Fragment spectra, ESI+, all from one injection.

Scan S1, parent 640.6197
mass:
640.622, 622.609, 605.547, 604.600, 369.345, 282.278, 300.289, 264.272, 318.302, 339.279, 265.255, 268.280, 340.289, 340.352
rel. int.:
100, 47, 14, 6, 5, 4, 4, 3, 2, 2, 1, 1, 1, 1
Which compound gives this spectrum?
Ion formula C40H82NO4+; adduct and structure open. This scan alone may not settle the call. tR 495 s.

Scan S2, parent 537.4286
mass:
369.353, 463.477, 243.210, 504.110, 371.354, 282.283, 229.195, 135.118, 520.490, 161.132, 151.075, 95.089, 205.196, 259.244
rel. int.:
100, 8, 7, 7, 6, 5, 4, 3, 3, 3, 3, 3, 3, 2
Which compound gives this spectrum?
Tentative formulas, best first: C36H57O3+, score 0.52. Assuming C36H57O3+: fragment formulas: 371.354 C23H47O3+, 369.353 C27H45+, 243.210 C18H27+, 229.195 C17H25+. tR 489 s.

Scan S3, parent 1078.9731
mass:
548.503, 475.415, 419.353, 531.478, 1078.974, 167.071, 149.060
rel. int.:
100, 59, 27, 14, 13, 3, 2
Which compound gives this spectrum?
Tentative composition C70H128NO6+. This ion alone may not settle the call. Some main peaks are unassigned, so the spectrum may be mixed. tR 493 s.

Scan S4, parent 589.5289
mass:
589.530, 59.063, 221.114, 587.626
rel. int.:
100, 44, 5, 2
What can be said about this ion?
Ion formula C37H69N2O3+; adduct and structure open. This ion alone may not settle the call. tR 492 s.

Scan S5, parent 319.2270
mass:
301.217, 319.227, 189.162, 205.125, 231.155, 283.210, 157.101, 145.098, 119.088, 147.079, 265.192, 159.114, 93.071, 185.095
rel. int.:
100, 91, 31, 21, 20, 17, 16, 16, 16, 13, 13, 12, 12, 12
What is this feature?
Ion formula C20H31O3+; adduct and structure open. tR 481 s.

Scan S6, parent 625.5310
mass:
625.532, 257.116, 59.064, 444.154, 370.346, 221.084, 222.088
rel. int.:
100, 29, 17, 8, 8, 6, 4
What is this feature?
Tentative composition C40H69N2O3+. This ion alone may not settle the call. (p = 0.58). tR 495 s.
Fragment ions: 221.084 C15H11NO+•; 257.116 C16H17O3+; 370.346 C26H44N+; 625.532 C40H69N2O3+ precursor

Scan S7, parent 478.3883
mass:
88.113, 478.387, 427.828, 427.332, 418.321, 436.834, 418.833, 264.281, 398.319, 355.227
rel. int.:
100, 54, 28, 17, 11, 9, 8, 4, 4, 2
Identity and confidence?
Tentative composition C29H52NO4+. This scan alone may not settle the call. tR 494 s.

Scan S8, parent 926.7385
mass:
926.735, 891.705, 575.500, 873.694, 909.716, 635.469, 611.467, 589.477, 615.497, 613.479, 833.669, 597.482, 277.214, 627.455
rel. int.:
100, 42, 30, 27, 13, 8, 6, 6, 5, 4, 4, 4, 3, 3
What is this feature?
Losses from the precursor: NH3 to 909.716, H2O + NH3 to 891.705. tR 480 s.

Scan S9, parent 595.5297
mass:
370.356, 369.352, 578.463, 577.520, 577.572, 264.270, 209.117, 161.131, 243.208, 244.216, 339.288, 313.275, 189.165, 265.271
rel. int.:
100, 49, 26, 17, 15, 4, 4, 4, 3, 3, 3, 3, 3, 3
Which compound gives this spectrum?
Tentative composition C37H71O5+. Some main peaks are unassigned, so the spectrum may be mixed. tR 482 s.

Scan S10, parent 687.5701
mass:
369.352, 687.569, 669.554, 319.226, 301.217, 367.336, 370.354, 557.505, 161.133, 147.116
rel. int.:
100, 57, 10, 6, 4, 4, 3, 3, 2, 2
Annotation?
C47H75O3+; most likely C47H74O3 as [M+H]+. No structure assigned. Likely class: Steroids and steroid derivatives. This scan alone may not settle the call. (p = 0.85). tR 482 s.
Fragment ions: 301.217 C20H29O2+; 319.226 C20H31O3+; 369.352 C27H45+; 687.569 C47H75O3+ precursor

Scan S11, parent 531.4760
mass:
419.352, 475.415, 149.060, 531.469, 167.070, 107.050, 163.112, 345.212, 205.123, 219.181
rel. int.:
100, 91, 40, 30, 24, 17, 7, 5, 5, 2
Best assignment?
[M+H]+ of C35H62O3; probably Irganox 1076, CCCCCCCCCCCCCCCCCCOC(=O)CCc1cc(C(C)(C)C)c(O)c(C(C)(C)C)c1 or a near isomer. Likely class: Fatty Acyls. (p = 0.77). tR 492 s.
Candidates for C35H62O3 [M+H]+, with the chance of each: Irganox 1076, CCCCCCCCCCCCCCCCCCOC(=O)CCc1cc(C(C)(C)C)c(O)c(C(C)(C)C)c1: 77%; other: 23%
Fragment ions: 107.050 C7H7O+; 149.060 C9H9O2+; 163.112 C11H15O+; 167.070 C9H11O3+; 205.123 C13H17O2+; 419.352 C27H47O3+ (loss of C8H16); 475.415 C31H55O3+ (loss of C4H8)

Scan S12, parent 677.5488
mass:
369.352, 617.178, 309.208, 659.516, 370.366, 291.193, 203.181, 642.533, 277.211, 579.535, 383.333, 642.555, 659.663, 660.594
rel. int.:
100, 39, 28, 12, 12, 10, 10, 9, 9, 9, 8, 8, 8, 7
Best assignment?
Tentative composition C45H73O4+. (p = 0.61). tR 500 s.
Fragment ions: 309.208 C18H29O4+; 369.352 C27H45+; 383.333 C27H43O+

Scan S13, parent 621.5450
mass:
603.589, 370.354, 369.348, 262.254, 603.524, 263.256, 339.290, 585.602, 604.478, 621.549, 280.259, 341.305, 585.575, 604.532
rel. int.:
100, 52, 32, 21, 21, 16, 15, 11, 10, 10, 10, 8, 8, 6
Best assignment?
Tentative composition C39H73O5+. This scan alone may not settle the call. Some main peaks are unassigned, so the spectrum may be mixed. tR 489 s.

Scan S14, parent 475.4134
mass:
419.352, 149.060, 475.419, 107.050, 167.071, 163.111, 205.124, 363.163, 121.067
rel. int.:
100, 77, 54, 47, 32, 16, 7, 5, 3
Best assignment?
Tentatively octadecyl 3-(3-tert-butyl-4-hydroxyphenyl)propanoate, CCCCCCCCCCCCCCCCCCOC(=O)CCc1ccc(O)c(C(C)(C)C)c1 or a related isomer (C31H54O3, [M+H]+). Likely class: Fatty Acyls. (p = 0.58). tR 491 s.
Candidates for C31H54O3 [M+H]+, with the chance of each: octadecyl 3-(3-tert-butyl-4-hydroxyphenyl)propanoate, CCCCCCCCCCCCCCCCCCOC(=O)CCc1ccc(O)c(C(C)(C)C)c1: 58%; tetradecyl 3-(3,5-ditert-butyl-4-hydroxyphenyl)propanoate, CCCCCCCCCCCCCCOC(=O)CCc1cc(C(C)(C)C)c(O)c(C(C)(C)C)c1: 6%; octadecan-2-yl 3-(3-tert-butyl-4-hydroxyphenyl)propanoate, CCCCCCCCCCCCCCCCC(C)OC(=O)CCc1ccc(O)c(C(C)(C)C)c1: 4%; octadecyl 3-(2-tert-butyl-4-hydroxyphenyl)propanoate, CCCCCCCCCCCCCCCCCCOC(=O)CCc1ccc(O)cc1C(C)(C)C: 4%; other: 28%
Fragment ions: 107.050 C7H7O+; 149.060 C9H9O2+; 163.111 C11H15O+; 167.071 C9H11O3+; 205.124 C13H17O2+; 419.352 C27H47O3+ (loss of C4H8); 475.419 C31H55O3+ precursor

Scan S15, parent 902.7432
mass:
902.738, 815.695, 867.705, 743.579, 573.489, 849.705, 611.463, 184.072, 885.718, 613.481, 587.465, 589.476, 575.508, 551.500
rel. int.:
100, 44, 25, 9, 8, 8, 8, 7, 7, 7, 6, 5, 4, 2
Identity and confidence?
Tentative composition C55H100NO8+. (p = 0.88). tR 496 s.
Fragment ions: 184.072 C9H12O4+•; 573.489 C37H65O4+; 575.508 C37H67O4+; 587.465 C37H63O5+; 613.481 C39H65O5+; 743.579 C46H79O7+ (loss of C9H21NO); 849.705 C51H95NO8+•; 867.705 C55H95O7+ (loss of H2O + NH3); 885.718 C55H97O8+ (loss of NH3); 902.738 C55H100NO8+ precursor

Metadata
Sample: run type: pooled QC; method: reversed phase LC-QTOF
Title: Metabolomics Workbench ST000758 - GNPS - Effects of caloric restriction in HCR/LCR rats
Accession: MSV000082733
